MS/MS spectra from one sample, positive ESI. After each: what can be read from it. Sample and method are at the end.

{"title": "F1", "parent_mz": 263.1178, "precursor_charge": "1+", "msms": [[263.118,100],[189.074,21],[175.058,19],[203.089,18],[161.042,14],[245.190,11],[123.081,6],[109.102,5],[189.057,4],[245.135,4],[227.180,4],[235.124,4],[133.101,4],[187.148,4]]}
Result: Losses from the precursor: CO to 235.124. Small ions: 133.101 C10H13+, 123.081 C8H11O+, 109.102 C8H13+. Formula: undetermined. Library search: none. tR 9.9 min.

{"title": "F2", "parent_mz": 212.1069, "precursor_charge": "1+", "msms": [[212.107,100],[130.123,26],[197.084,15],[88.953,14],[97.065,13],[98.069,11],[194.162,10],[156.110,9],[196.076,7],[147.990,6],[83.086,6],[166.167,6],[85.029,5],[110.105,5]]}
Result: Composition C14H14NO+; not identified further. A better scan would help confirm this. tR 9.9 min.

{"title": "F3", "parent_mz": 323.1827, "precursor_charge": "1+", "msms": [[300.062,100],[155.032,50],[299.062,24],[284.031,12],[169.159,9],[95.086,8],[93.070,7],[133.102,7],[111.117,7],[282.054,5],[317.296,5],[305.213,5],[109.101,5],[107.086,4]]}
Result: Composition C16H28NaO5+; not identified further. This ion alone may not settle the call. tR 9.9 min.

{"title": "F4", "parent_mz": 197.1536, "precursor_charge": "1+", "msms": [[197.154,100,"C12H21O2+ (precursor)"],[141.055,93],[141.091,74,"C8H13O2+ loss of C4H8"],[179.107,52],[123.044,28],[97.029,27,"C5H5O2+ loss of C7H16"],[127.076,19,"C7H11O2+ loss of C5H10"],[151.112,18,"C10H15O+ loss of C2H6O"],[95.086,16,"C7H11+ loss of C5H10O2"],[99.045,15,"C5H7O2+ loss of C7H14"],[95.050,12,"C6H7O+ loss of C6H14O"],[113.060,10,"C6H9O2+ loss of C6H12"],[81.071,10,"C6H9+ loss of C6H12O2"],[109.102,10,"C8H13+ loss of C4H8O2"]]}
Result: C12H21O2+; most likely C12H20O2 as [M+H]+. No structure assigned. Confidence 0.87. tR 9.9 min.

{"title": "F5", "parent_mz": 346.1646, "precursor_charge": "1+", "msms": [[149.060,100,"C9H9O2+ loss of C10H15NO3"],[113.060,74,"C6H9O2+"],[304.133,62],[149.133,56,"C11H17+ loss of C8H7NO5"],[107.086,19,"C8H11+"],[105.034,18,"C7H5O+"],[93.070,15,"C7H9+"],[155.107,14,"C9H15O2+ loss of C10H9NO3"],[81.071,13,"C6H9+"],[303.125,11],[318.150,10],[163.148,9,"C12H19+ loss of C7H5NO5"],[95.086,8,"C7H11+"],[121.101,8,"C9H13+"]]}
Result: Tentative composition C19H24NO5+. Confidence 0.72. tR 9.9 min.

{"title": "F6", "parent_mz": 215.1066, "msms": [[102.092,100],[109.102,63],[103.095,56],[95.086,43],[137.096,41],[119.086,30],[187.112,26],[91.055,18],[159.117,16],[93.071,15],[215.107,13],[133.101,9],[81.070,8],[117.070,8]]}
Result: Tentative composition C14H15O2+. The call may need more than this one scan. tR 10.0 min.

{"title": "F7", "parent_mz": 207.1168, "precursor_charge": "1+", "msms": [[207.117,100,"C16H15+ (precursor)"],[179.086,25,"C14H11+ loss of C2H4"],[192.094,11,"C15H12+•"],[149.133,9],[80.949,6],[165.114,5],[189.164,3],[107.086,3,"C8H11+ loss of C8H4"],[137.096,3],[109.101,3],[165.070,3,"C13H9+ loss of C3H6"],[93.070,2,"C7H9+ loss of C9H6"],[178.078,2],[191.086,2,"C15H11+ loss of CH4"]]}
Result: Tentative composition C16H15+. Confidence 0.81. tR 10.1 min.

{"title": "F8", "parent_mz": 312.2298, "precursor_charge": "1+", "msms": [[98.985,100,"H4O4P+"],[155.047,16,"C4H12O4P+ loss of C10H23N"],[211.110,12,"C8H20O4P+ loss of C6H15N"],[267.172,7,"C12H28O4P+ loss of C2H7N"],[160.084,6],[159.080,5]]}
Result: C14H35NO4P+; most likely C14H31O4P as [M+NH4]+. No structure assigned. Likely class: Organic phosphoric acids and derivatives. Confidence 0.71. tR 10.2 min.
Structure candidates for C14H31O4P [M+NH4]+, most likely first: dibutyl hexyl phosphate, CCCCCCOP(=O)(OCCCC)OCCCC (0.11); butyl ethyl octyl phosphate, CCCCCCCCOP(=O)(OCC)OCCCC (0.04); none of these (0.85)

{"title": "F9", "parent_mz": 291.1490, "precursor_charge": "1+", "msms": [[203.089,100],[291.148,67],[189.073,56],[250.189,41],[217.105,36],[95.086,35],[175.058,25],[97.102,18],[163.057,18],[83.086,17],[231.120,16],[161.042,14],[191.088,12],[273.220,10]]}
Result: Small ions: 97.102 C7H13+, 95.086 C7H11+, 83.086 C6H11+. Formula: undetermined. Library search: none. tR 10.3 min.

{"title": "F10", "parent_mz": 449.3121, "precursor_charge": "1+", "msms": [[114.092,100,"C6H12NO+"],[336.228,63,"C18H30N3O3+ loss of C6H11NO"],[169.097,26,"C8H13N2O2+"],[293.223,13,"C17H29N2O2+ loss of C7H12N2O2"],[157.097,12,"C7H13N2O2+"],[225.043,10],[137.133,9,"C10H17+"],[227.041,6],[361.026,6]]}
Result: Tentatively CC1(C)CC(NC(=O)N2CCCCCC2=O)CC(C)(CNC(=O)N2CCCCCC2=O)C1 (C24H40N4O4, [M+H]+). Confidence 0.60. tR 10.3 min.
Structure candidates for C24H40N4O4 [M+H]+, most likely first: CC1(C)CC(NC(=O)N2CCCCCC2=O)CC(C)(CNC(=O)N2CCCCCC2=O)C1 (0.60); none of these (0.40)

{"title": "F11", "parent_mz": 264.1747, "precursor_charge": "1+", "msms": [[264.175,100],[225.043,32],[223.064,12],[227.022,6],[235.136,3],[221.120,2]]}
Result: Reads as siloxane background ion. Confidence 0.95. tR 10.5 min.

{"title": "F12", "parent_mz": 311.2216, "msms": [[195.138,100,"C12H19O2+ loss of C6H12O2"],[149.024,29],[255.159,24,"C14H23O4+ loss of C4H8"],[109.101,23,"C8H13+"],[149.132,17,"C11H17+ loss of C7H14O4"],[150.027,16],[95.086,14,"C7H11+"],[293.247,11],[184.889,10],[167.143,10,"C11H19O+ loss of C7H12O3"],[269.190,9],[151.149,8,"C11H19+ loss of C7H12O4"],[135.080,8,"C9H11O+ loss of C9H20O3"],[125.096,7,"C8H13O+ loss of C10H18O3"]]}
Result: C18H31O4+; most likely C18H30O4 as [M+H]+. No structure assigned. Confidence 0.88. tR 10.6 min.

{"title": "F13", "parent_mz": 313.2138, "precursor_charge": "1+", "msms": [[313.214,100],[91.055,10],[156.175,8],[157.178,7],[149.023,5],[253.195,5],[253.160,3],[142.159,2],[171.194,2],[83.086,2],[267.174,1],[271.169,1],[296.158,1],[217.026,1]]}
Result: Composition C19H30NaO2+; not identified further. This ion alone may not settle the call. tR 10.6 min.

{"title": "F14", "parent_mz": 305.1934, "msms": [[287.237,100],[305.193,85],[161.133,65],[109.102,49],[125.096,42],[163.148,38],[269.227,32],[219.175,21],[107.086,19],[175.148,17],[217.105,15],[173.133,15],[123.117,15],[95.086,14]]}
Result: Small ions: 173.133 C13H17+, 163.148 C12H19+, 161.133 C12H17+, 125.096 C8H13O+, 123.117 C9H15+, 109.102 C8H13+, 107.086 C8H11+, 95.086 C7H11+. Formula: undetermined. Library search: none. tR 10.6 min.

{"title": "F15", "parent_mz": 283.2090, "precursor_charge": "1+", "msms": [[283.210,100,"C17H31OS+ (precursor)"],[109.102,18,"C8H13+ loss of C9H18OS"],[95.086,17,"C7H11+ loss of C10H20OS"],[123.117,15,"C9H15+ loss of C8H16OS"],[233.227,14,"C17H29+ loss of H2OS"],[81.071,14,"C6H9+"],[163.148,10,"C12H19+ loss of C5H12OS"],[149.133,9,"C11H17+ loss of C6H14OS"],[121.101,8,"C9H13+ loss of C8H18OS"],[135.117,8,"C10H15+ loss of C7H16OS"],[242.285,8],[137.132,7,"C10H17+ loss of C7H14OS"],[97.102,7,"C7H13+ loss of C10H18OS"],[107.086,7,"C8H11+ loss of C9H20OS"]]}
Result: Tentative composition C17H31OS+. Confidence 0.61. tR 10.6 min.

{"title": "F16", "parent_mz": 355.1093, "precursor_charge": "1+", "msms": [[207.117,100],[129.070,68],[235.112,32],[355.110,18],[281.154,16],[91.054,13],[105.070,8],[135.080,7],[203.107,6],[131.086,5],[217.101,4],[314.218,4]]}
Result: Formula candidates: C20H20O4P+ 0.81; C21H20ClO3+ 0.12. Top candidate: [M+H]+ of C20H19O4P. If C20H20O4P+: fragments: 235.112 C17H15O+, 207.117 C16H15+, 135.080 C9H11O+, 131.086 C10H11+, 129.070 C10H9+, 105.070 C8H9+, 91.054 C7H7+. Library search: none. tR 10.6 min.

{"title": "F17", "parent_mz": 333.2060, "precursor_charge": "1+", "msms": [[227.107,100],[199.112,90,"C14H15O+ loss of C6H14O3"],[171.117,59,"C13H15+ loss of C7H14O4"],[129.070,30,"C10H9+"],[143.086,30,"C11H11+ loss of C9H18O4"],[157.101,26,"C12H13+ loss of C8H16O4"],[209.096,20],[181.101,14,"C14H13+ loss of C6H16O4"],[171.081,11,"C12H11O+ loss of C8H18O3"],[259.133,7,"C16H19O3+ loss of C4H10O"],[157.065,4,"C11H9O+ loss of C9H20O3"],[273.185,4,"C18H25O2+ loss of C2H4O2"]]}
Result: C20H29O4+; most likely C20H28O4 as [M+H]+. No structure assigned. Confidence 0.94. tR 10.7 min.

{"title": "F18", "parent_mz": 367.1902, "msms": [[219.117,100,"C17H15+ loss of C6H12O4"],[326.202,99],[91.055,18,"C7H7+"],[177.128,15,"C12H17O+ loss of C11H10O3"],[325.199,15],[247.113,14,"C18H15O+ loss of C5H12O3"],[229.102,11],[204.094,10,"C16H12+•"],[170.190,6],[293.155,6,"C20H21O2+ loss of C3H6O2"],[156.175,5],[233.059,5],[322.228,5],[205.103,4,"C16H13+ loss of C7H14O4"]]}
Result: Tentative composition C23H27O4+. Confidence 0.75. tR 10.8 min.
Structure candidates, most likely first: Citreoviridin, COc1cc(=O)oc(C=CC=CC=CC(C)=CC2(C)OC(C)C(C)(O)C2O)c1C as [M+H-2H2O]+ (0.30); ethyl 9-(1-ethoxy-1-oxopentan-2-yl)fluorene-9-carboxylate, CCCC(C(=O)OCC)C1(C(=O)OCC)c2ccccc2-c2ccccc21 as [M+H]+ (0.07); CCOC(=O)C(C(C)C)C1(C(=O)OCC)c2ccccc2-c2ccccc21 as [M+H]+ (0.05); CCOC(=O)C(C)C1(C(C)C(=O)OCC)c2ccccc2-c2ccccc21 as [M+H]+ (0.05); 2-butoxycarbonyl-2-methyl-4,5-diphenylpent-4-enoic acid, CCCCOC(=O)C(C)(CC(=Cc1ccccc1)c1ccccc1)C(=O)O as [M+H]+ (0.03); none of these (0.50)

{"title": "F19", "parent_mz": 369.1252, "precursor_charge": "1+", "msms": [[369.126,100,"C21H22O4P+ (precursor)"],[328.234,17],[261.068,13,"C14H14O3P+ loss of C7H8O"],[166.078,12,"C13H10+•"],[165.070,7,"C13H9+"],[91.055,6,"C7H7+"],[279.079,4,"C14H16O4P+ loss of C7H6"],[181.101,3,"C14H13+ loss of C7H9O4P"],[256.125,3,"C20H16+•"],[107.049,2,"C7H7O+"],[221.133,2,"C17H17+ loss of C4H5O4P"],[109.065,2,"C7H9O+"],[327.230,2],[243.058,2]]}
Result: C21H22O4P+; most likely C21H21O4P as [M+H]+. No structure assigned. Confidence 1.00. tR 10.8 min.
Structure candidates for C21H21O4P [M+H]+, most likely first: Tri-o-tolyl phosphate, Cc1ccccc1OP(=O)(Oc1ccccc1C)Oc1ccccc1C (0.20); Tris(4-methylphenyl) phosphate, Cc1ccc(OP(=O)(Oc2ccc(C)cc2)Oc2ccc(C)cc2)cc1 (0.17); Tri-m-Tolyl Phosphate, Cc1cccc(OP(=O)(Oc2cccc(C)c2)Oc2cccc(C)c2)c1 (0.08); none of these (0.55)

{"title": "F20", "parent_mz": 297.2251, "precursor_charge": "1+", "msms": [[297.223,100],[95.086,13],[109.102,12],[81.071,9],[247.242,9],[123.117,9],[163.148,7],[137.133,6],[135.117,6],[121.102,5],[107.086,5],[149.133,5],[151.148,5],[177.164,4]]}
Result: Small ions: 163.148 C12H19+, 151.148 C11H19+, 149.133 C11H17+, 137.133 C10H17+, 135.117 C10H15+, 123.117 C9H15+, 121.102 C9H13+, 109.102 C8H13+, 107.086 C8H11+, 95.086 C7H11+, 81.071 C6H9+. Formula: undetermined. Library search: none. tR 10.8 min.

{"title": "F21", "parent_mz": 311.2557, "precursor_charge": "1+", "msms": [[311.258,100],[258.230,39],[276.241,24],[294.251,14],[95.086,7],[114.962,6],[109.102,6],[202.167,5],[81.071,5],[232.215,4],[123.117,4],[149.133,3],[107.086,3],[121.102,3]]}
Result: Composition C17H36NaO3+; not identified further. This ion alone may not settle the call. tR 10.8 min.

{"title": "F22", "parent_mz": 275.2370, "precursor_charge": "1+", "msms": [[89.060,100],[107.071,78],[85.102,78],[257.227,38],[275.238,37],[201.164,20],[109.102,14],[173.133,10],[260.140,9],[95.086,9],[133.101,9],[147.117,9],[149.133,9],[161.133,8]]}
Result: Composition C19H31O+; not identified further. tR 10.9 min.

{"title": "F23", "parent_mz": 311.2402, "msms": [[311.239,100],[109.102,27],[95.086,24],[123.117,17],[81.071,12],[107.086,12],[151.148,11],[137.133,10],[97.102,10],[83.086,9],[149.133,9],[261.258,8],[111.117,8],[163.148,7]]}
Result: Small ions: 163.148 C12H19+, 151.148 C11H19+, 149.133 C11H17+, 137.133 C10H17+, 123.117 C9H15+, 111.117 C8H15+, 109.102 C8H13+, 107.086 C8H11+, 97.102 C7H13+, 95.086 C7H11+, 83.086 C6H11+, 81.071 C6H9+. Formula candidates: C19H35OS+ 0.21. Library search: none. tR 11.0 min.

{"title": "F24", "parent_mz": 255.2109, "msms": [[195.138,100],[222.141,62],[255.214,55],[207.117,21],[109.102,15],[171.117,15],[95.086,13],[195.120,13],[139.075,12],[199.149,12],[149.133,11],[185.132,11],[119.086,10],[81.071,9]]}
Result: Tentative composition C19H27+. A better scan would help confirm this. tR 11.1 min.

{"title": "F25", "parent_mz": 456.3113, "precursor_charge": "1+", "msms": [[263.180,100,"C20H23+ loss of C8H19NO4"],[173.133,41,"C13H17+"],[131.086,40,"C10H11+"],[337.217,21,"C23H29O2+ loss of C5H13NO2"],[91.055,20,"C7H7+"],[135.081,20,"C9H11O+"],[273.165,15],[198.092,13,"C13H12NO+"],[105.070,11,"C8H9+"],[231.117,8,"C18H15+"],[117.070,7,"C9H9+"],[171.117,6,"C13H15+"],[221.133,5,"C17H17+"],[193.101,5,"C15H13+"]]}
Result: C28H42NO4+; most likely C28H38O4 as [M+NH4]+. No structure assigned. Confidence 0.86. tR 11.2 min.

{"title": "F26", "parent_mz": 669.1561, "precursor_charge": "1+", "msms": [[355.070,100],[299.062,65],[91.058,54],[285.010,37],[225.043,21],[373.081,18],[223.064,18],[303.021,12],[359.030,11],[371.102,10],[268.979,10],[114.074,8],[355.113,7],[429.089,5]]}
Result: Reads as siloxane background ion. Confidence 0.95. tR 11.3 min.

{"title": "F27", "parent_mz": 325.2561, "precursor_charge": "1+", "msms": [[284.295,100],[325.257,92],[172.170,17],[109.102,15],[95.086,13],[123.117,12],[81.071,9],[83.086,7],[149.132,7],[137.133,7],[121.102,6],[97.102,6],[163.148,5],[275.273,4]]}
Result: Small ions: 172.170 C10H22NO+, 163.148 C12H19+, 149.132 C11H17+, 137.133 C10H17+, 123.117 C9H15+, 121.102 C9H13+, 109.102 C8H13+, 97.102 C7H13+, 95.086 C7H11+, 83.086 C6H11+, 81.071 C6H9+. Formula: undetermined. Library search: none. tR 11.3 min.

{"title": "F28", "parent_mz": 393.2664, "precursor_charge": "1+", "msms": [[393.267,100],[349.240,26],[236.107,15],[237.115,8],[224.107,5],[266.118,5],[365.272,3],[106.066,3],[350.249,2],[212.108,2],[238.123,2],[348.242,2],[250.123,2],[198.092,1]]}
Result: Losses from the precursor: CO to 365.272. Small ions: 106.066 C7H8N+. Formula candidates: C22H38N2O2P+ 0.14. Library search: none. tR 11.3 min.

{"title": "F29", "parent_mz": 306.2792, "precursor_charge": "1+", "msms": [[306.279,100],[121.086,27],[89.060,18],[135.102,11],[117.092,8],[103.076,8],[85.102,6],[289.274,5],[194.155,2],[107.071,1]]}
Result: Tentative composition C20H36NO+. tR 11.3 min.

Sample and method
Source given for the study: environmental samples
Mass spectrometer: Q Exactive
Preparation in this study: Solid-phase extraction (PPL) of seawater DOM; 2D-LC with first-dimension fractionation, then reversed-phase LC-MS/MS on Q Exactive, acidic and basic conditions.
Study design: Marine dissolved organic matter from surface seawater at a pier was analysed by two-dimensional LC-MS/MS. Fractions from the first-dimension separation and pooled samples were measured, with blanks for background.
Method: acidic mobile phase
Material: seawater dissolved organic matter
Setting: surface seawater, pier
Study: 2D-DOM I
MassIVE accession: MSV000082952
